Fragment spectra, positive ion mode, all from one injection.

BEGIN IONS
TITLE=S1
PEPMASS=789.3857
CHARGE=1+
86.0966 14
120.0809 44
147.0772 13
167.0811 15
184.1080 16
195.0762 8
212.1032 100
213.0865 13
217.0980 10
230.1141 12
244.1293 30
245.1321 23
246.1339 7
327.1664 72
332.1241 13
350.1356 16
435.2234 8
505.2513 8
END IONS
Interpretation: Fragments with one fitting formula: 120.0809 C8H10N+, 86.0966 C5H12N+. tR 2.3 min.

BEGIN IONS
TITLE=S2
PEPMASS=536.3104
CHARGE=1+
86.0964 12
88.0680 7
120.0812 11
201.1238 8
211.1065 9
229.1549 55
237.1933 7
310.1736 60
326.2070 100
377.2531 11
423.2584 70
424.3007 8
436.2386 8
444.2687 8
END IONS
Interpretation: Fragments with one fitting formula: 120.0812 C8H10N+, 86.0964 C5H12N+. tR 3.1 min.

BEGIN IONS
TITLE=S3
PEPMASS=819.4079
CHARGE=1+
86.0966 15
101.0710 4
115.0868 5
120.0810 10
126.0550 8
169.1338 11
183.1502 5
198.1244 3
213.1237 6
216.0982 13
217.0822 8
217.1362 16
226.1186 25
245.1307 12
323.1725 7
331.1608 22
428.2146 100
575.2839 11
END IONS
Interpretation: Fragments with one fitting formula: 169.1338 C9H17N2O+, 126.0550 C6H8NO2+, 120.0810 C8H10N+, 115.0868 C5H11N2O+, 86.0966 C5H12N+. tR 2.7 min.

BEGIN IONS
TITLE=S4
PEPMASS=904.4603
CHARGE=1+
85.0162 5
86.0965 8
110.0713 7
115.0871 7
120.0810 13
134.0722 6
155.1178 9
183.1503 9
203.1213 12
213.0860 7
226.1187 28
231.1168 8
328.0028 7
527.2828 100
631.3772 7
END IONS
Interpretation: Ion C42H66N9O11S+, likely [M+H]+ of C42H65N9O11S; structure open. A better scan would help confirm this. tR 2.8 min.
Annotated peaks: 203.1213 C9H19N2OS+; 183.1503 C10H19N2O+; 155.1178 C8H15N2O+; 134.0722 C7H8N3+; 120.0810 C8H10N+; 115.0871 C5H11N2O+; 110.0713 C5H8N3+; 86.0965 C5H12N+

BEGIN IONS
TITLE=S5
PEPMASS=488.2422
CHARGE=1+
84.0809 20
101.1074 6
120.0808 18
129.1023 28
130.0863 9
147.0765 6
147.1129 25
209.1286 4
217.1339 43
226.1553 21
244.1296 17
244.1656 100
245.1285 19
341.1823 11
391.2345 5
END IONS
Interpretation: Fragments with one fitting formula: 147.1129 C6H15N2O2+, 147.0765 C5H11N2O3+, 130.0863 C6H12NO2+, 129.1023 C6H13N2O+, 120.0808 C8H10N+, 101.1074 C5H13N2+, 84.0809 C5H10N+. Candidate ion formulas, none certain: C22H38N3O7S+, score 0.30. tR 2.1 min.

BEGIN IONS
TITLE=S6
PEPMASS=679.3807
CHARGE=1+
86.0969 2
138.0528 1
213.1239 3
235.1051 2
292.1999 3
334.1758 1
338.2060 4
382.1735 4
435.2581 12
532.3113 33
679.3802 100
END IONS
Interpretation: [M+Na]+ of C34H52N6O7; probably CC(C)C(N)C(=O)NC(C(=O)NC(C(=O)N1CCCC1C(=O)N1CCCC1C(=O)NC(Cc1ccccc1)C(=O)O)C(C)C)C(C)C or a near isomer. tR 2.9 min.
Annotated peaks: 679.3802 precursor; 338.2060 C15H29N3NaO4+; 292.1999 C14H27N3NaO2+; 235.1051 C10H16N2NaO3+; 213.1239 C10H17N2O3+; 86.0969 C5H12N+
Possible structures for C34H52N6O7 [M+Na]+ (probability): CC(C)C(N)C(=O)NC(C(=O)NC(C(=O)N1CCCC1C(=O)N1CCCC1C(=O)NC(Cc1ccccc1)C(=O)O)C(C)C)C(C)C, p=75%; other, p=25%

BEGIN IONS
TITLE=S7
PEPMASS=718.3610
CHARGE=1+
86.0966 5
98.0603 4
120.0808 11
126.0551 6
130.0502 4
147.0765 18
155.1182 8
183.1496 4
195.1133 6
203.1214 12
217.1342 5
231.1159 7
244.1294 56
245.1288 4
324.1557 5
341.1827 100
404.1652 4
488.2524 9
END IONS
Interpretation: [M+H]+ of C34H51N7O8S; a weak lead is CSCCC(NC(=O)C(N)C(C)C)C(=O)NC(Cc1ccccc1)C(=O)N1CCCC1C(=O)N1CCCC1C(=O)NC(CCC(N)=O)C(=O)O or something close to it. Likely class: Polypeptides. tR 2.6 min.
Annotated peaks: 404.1652 C20H26N3O4S+; 341.1827 C15H25N4O5+; 245.1288 C14H17N2O2+; 244.1294 C10H18N3O4+; 231.1159 C10H19N2O2S+; 217.1342 C13H17N2O+; 203.1214 C9H19N2OS+; 195.1133 C10H15N2O2+; 183.1496 C10H19N2O+; 155.1182 C8H15N2O+; 147.0765 C5H11N2O3+; 130.0502 C5H8NO3+; 126.0551 C6H8NO2+; 120.0808 C8H10N+; 98.0603 C5H8NO+; 86.0966 C5H12N+
Possible structures for C34H51N7O8S [M+H]+ (probability): CSCCC(NC(=O)C(N)C(C)C)C(=O)NC(Cc1ccccc1)C(=O)N1CCCC1C(=O)N1CCCC1C(=O)NC(CCC(N)=O)C(=O)O, p=56%; other, p=44%

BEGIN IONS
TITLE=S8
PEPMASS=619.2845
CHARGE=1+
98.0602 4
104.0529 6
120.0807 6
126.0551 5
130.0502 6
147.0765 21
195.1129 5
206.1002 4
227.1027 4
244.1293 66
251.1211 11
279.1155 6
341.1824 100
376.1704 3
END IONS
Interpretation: Fragments with one fitting formula: 147.0765 C5H11N2O3+, 130.0502 C5H8NO3+, 126.0551 C6H8NO2+, 120.0807 C8H10N+. tR 1.9 min.

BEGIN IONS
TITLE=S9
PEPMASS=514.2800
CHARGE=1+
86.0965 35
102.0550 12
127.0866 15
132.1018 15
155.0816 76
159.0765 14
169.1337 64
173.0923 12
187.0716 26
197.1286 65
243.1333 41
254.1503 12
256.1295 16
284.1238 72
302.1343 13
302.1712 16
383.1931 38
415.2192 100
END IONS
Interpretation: Fragments with one fitting formula: 173.0923 C7H13N2O3+, 169.1337 C9H17N2O+, 159.0765 C6H11N2O3+, 155.0816 C7H11N2O2+, 132.1018 C6H14NO2+, 127.0866 C6H11N2O+, 102.0550 C4H8NO2+, 86.0965 C5H12N+. tR 2.0 min.

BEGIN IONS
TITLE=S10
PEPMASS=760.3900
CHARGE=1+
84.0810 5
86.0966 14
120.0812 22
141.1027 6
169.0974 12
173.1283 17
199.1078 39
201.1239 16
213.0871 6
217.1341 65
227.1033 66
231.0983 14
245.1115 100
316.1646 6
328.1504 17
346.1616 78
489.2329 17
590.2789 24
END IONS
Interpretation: Tentative composition C36H54N7O11+. A better scan would help confirm this. tR 2.3 min.
Annotated peaks: 590.2789 C23H40N7O11+; 328.1504 C14H22N3O6+; 245.1115 C8H15N5O4+•; 217.1341 C13H17N2O+; 213.0871 C9H13N2O4+; 201.1239 C9H17N2O3+; 199.1078 C9H15N2O3+; 173.1283 C8H17N2O2+; 169.0974 C8H13N2O2+; 141.1027 C7H13N2O+; 120.0812 C8H10N+; 86.0966 C5H12N+; 84.0810 C5H10N+

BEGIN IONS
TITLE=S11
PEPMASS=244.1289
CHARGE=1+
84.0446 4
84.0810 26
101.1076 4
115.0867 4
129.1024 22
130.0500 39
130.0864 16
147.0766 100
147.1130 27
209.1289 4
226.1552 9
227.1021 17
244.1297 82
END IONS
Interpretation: [M+H]+ of C10H17N3O4; probably Pro-Gln, NC(=O)CCC(NC(=O)C1CCCN1)C(=O)O or a near isomer. tR 2.2 min.
Annotated peaks: 244.1297 precursor; 227.1021 C10H15N2O4+ loss of NH3; 147.1130 C6H15N2O2+ loss of C4H3NO2; 147.0766 C5H11N2O3+ loss of C5H7NO; 130.0864 C6H12NO2+; 130.0500 C5H8NO3+; 129.1024 C6H13N2O+; 101.1076 C5H13N2+; 84.0810 C5H10N+; 84.0446 C4H6NO+
Possible structures for C10H17N3O4 [M+H]+ (probability): Pro-Gln, NC(=O)CCC(NC(=O)C1CCCN1)C(=O)O, p=41%; other, p=59%

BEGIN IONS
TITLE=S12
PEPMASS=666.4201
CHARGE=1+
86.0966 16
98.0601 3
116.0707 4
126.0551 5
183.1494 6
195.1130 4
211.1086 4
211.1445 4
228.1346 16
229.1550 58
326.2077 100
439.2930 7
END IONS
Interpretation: Ion C32H56N7O8+, likely [M+H]+ of C32H55N7O8; structure open. tR 2.9 min.
Annotated peaks: 439.2930 C22H39N4O5+; 229.1550 C11H21N2O3+; 228.1346 C10H18N3O3+; 211.1445 C11H19N2O2+; 183.1494 C10H19N2O+; 126.0551 C6H8NO2+; 86.0966 C5H12N+

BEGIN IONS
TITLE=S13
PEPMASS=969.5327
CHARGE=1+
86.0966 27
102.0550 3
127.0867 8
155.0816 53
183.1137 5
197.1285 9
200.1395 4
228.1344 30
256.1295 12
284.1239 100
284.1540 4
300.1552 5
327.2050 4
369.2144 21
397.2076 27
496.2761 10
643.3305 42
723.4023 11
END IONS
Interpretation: Fragments with one fitting formula: 155.0816 C7H11N2O2+, 127.0867 C6H11N2O+, 86.0966 C5H12N+. tR 2.5 min.

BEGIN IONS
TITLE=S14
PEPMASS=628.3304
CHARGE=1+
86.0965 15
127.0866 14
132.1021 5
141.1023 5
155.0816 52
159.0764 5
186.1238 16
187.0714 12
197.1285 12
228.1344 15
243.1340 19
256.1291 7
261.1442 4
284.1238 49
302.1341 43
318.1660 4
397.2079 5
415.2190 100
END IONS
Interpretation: Ion C27H46N7O10+, likely [M+H]+ of C27H45N7O10; structure open. tR 2.0 min.
Annotated peaks: 415.2190 C18H31N4O7+; 318.1660 C13H24N3O6+; 302.1341 C12H20N3O6+; 284.1238 C12H18N3O5+; 261.1442 C11H21N2O5+; 256.1291 C11H18N3O4+; 243.1340 C11H19N2O4+; 228.1344 C10H18N3O3+; 197.1285 C10H17N2O2+; 187.0714 C7H11N2O4+; 186.1238 C8H16N3O2+; 159.0764 C6H11N2O3+; 155.0816 C7H11N2O2+; 141.1023 C7H13N2O+; 132.1021 C6H14NO2+; 127.0866 C6H11N2O+; 86.0965 C5H12N+

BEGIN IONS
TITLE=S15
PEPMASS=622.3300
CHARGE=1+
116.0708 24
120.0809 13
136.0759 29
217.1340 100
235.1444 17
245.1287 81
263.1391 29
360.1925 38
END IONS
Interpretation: Fragments with one fitting formula: 136.0759 C8H10NO+, 120.0809 C8H10N+, 116.0708 C5H10NO2+. tR 2.8 min.

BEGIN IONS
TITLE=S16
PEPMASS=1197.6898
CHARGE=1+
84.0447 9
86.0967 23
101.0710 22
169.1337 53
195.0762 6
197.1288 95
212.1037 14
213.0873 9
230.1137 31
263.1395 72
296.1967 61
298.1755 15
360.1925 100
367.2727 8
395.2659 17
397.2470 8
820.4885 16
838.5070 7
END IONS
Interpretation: Fragments with one fitting formula: 169.1337 C9H17N2O+, 101.0710 C4H9N2O+, 86.0967 C5H12N+, 84.0447 C4H6NO+. tR 3.1 min.

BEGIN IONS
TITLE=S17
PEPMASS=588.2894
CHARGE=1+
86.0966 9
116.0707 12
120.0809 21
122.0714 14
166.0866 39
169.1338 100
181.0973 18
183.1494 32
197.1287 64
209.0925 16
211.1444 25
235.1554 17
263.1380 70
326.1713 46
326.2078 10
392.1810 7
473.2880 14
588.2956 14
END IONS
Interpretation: Fragments with one fitting formula: 169.1338 C9H17N2O+, 122.0714 C6H8N3+, 120.0809 C8H10N+, 116.0707 C5H10NO2+, 86.0966 C5H12N+. tR 2.4 min.

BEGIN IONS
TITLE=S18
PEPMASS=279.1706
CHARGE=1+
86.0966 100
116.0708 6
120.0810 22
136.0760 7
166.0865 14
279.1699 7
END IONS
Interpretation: [M+H]+ of C15H22N2O3; a weak lead is H-Leu-Phe-OH, CC(C)CC(N)C(=O)NC(Cc1ccccc1)C(=O)O or something close to it. tR 2.2 min.
Annotated peaks: 279.1699 precursor; 166.0865 C9H12NO2+; 136.0760 C8H10NO+; 120.0810 C8H10N+; 116.0708 C5H10NO2+; 86.0966 C5H12N+
Possible structures for C15H22N2O3 [M+H]+ (probability): H-Leu-Phe-OH, CC(C)CC(N)C(=O)NC(Cc1ccccc1)C(=O)O, p=52%; H-Ile-Phe, CCC(C)C(N)C(=O)NC(Cc1ccccc1)C(=O)O, p=6%; other, p=42%

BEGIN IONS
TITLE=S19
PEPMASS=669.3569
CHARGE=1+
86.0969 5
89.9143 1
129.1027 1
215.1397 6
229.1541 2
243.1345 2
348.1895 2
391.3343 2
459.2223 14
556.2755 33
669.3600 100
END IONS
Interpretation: Tentative composition C32H50N6NaO8+. This ion alone may not settle the call. tR 2.9 min.
Annotated peaks: 669.3600 precursor; 229.1541 C11H21N2O3+; 215.1397 C10H19N2O3+; 129.1027 C6H13N2O+; 86.0969 C5H12N+

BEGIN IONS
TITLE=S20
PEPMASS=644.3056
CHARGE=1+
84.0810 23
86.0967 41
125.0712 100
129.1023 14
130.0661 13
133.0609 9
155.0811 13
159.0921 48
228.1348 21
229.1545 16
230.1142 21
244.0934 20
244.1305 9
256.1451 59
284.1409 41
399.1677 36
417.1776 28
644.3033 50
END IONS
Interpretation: Ion C30H42N7O9+, likely [M+H]+ of C30H41N7O9; structure open. A better scan would help confirm this. tR 2.3 min.
Annotated peaks: 644.3033 precursor; 417.1776 C20H25N4O6+; 399.1677 C20H23N4O5+; 256.1451 C15H18N3O+; 229.1545 C11H21N2O3+; 228.1348 C10H18N3O3+; 159.0921 C10H11N2+; 155.0811 C7H11N2O2+; 133.0609 C4H9N2O3+; 130.0661 C9H8N+; 129.1023 C6H13N2O+; 125.0712 C6H9N2O+; 86.0967 C5H12N+; 84.0810 C5H10N+
Possible structures for C30H41N7O9 [M+H]+ (probability): CC(C)C(NC(=O)C(CCC(N)=O)NC(=O)C(CC(=O)O)NC(=O)C(Cc1c[nH]c2ccccc12)NC(=O)C1CCCN1)C(=O)O (in silico), p=18%; other, p=82%

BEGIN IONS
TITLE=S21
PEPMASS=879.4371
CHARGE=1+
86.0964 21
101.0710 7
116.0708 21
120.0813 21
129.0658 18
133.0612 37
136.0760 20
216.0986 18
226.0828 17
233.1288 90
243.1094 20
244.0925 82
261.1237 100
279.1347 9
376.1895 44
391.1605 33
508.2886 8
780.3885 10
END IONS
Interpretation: Tentative composition C42H59N10O11+. tR 2.9 min.
Annotated peaks: 261.1237 C14H17N2O3+; 244.0925 C9H14N3O5+; 233.1288 C13H17N2O2+; 136.0760 C8H10NO+; 133.0612 C4H9N2O3+; 129.0658 C5H9N2O2+; 120.0813 C8H10N+; 116.0708 C5H10NO2+; 101.0710 C4H9N2O+; 86.0964 C5H12N+

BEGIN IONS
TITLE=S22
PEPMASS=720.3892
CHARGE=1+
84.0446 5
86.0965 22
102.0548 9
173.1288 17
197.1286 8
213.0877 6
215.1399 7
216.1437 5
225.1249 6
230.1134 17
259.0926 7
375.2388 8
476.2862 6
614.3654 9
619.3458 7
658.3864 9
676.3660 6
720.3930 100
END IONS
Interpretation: Ion C32H55N7NaO10+, likely [M+Na]+ of C32H55N7O10; structure open. Likely class: Polypeptides. A better scan would help confirm this. tR 2.0 min.
Annotated peaks: 720.3930 precursor; 225.1249 C14H18NaO+; 216.1437 C6H19N5NaO2+; 197.1286 C10H17N2O2+; 173.1288 C8H17N2O2+; 102.0548 C4H8NO2+; 86.0965 C5H12N+; 84.0446 C4H6NO+

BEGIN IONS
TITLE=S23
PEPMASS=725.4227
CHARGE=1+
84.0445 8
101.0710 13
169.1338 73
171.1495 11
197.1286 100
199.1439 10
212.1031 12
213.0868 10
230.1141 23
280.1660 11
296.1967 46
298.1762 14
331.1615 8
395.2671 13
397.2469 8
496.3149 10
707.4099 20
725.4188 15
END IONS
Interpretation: Ion C33H57N8O10+, likely [M+H]+ of C33H56N8O10; structure open. tR 3.0 min.
Annotated peaks: 725.4188 precursor; 707.4099 C33H55N8O9+ loss of H2O; 397.2469 C20H29N8O+; 298.1762 C14H24N3O4+; 296.1967 C15H26N3O3+; 280.1660 C14H22N3O3+; 213.0868 C9H13N2O4+; 212.1031 C9H14N3O3+; 199.1439 C10H19N2O2+; 197.1286 C10H17N2O2+; 171.1495 C9H19N2O+; 169.1338 C9H17N2O+; 101.0710 C4H9N2O+; 84.0445 C4H6NO+

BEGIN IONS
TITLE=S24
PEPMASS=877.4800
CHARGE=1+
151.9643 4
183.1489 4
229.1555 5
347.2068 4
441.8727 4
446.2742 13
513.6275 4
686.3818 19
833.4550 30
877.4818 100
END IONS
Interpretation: [M+Na]+ of C43H66N8O10; a weak lead is CC(C)C(NC(=O)C(NC(=O)C1CCCN1C(=O)C(N)C(C)O)C(C)C)C(=O)NC(C(=O)N1CCCC1C(=O)N1CCCC1C(=O)NC(Cc1ccccc1)C(=O)O)C(C)C or something close to it. tR 3.0 min.
Annotated peaks: 877.4818 precursor; 686.3818 C40H52N3O7+; 183.1489 C10H19N2O+
Possible structures for C43H66N8O10 [M+Na]+ (probability): CC(C)C(NC(=O)C(NC(=O)C1CCCN1C(=O)C(N)C(C)O)C(C)C)C(=O)NC(C(=O)N1CCCC1C(=O)N1CCCC1C(=O)NC(Cc1ccccc1)C(=O)O)C(C)C, p=29%; other, p=71%

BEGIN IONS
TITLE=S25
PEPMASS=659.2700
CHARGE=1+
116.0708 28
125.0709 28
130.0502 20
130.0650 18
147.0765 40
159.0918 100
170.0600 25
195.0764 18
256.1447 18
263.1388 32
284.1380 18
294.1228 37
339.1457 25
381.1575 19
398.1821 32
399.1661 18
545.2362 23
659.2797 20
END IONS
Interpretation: Fragments with one fitting formula: 159.0918 C10H11N2+, 147.0765 C5H11N2O3+, 130.0650 C9H8N+, 130.0502 C5H8NO3+, 125.0709 C6H9N2O+, 116.0708 C5H10NO2+. tR 2.0 min.

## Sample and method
Organism: Bacillus subtilis
MS platform: Q Exactive
This injection: medium: LB
Study: Bacilus subtilis fungus interaction II
Accession: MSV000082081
